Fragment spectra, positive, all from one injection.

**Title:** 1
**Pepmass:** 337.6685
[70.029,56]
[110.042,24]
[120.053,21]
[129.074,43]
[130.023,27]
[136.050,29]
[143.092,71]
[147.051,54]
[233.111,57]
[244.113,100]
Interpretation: Fragments with one fitting formula: 70.029 C3H4NO+. It comes off at 155 s.

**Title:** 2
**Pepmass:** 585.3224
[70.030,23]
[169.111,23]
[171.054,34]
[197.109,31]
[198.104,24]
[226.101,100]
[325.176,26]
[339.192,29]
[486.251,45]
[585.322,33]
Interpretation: Unknown. It comes off at 155 s.

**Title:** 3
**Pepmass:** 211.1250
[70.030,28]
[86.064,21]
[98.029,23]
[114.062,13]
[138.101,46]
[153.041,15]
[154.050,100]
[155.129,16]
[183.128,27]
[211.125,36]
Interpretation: Not annotated. It comes off at 156 s.

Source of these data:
Organism: Micrococcus sp.
Instrument: impact HD
Study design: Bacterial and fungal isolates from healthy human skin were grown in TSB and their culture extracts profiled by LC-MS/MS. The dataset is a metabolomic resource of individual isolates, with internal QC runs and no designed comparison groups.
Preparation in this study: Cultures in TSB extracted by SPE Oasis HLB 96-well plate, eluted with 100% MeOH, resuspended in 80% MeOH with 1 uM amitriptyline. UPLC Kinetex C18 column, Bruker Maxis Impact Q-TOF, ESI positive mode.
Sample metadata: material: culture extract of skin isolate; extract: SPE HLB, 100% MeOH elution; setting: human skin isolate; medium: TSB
Study: Human Skin Microbiome Isolates
Tags: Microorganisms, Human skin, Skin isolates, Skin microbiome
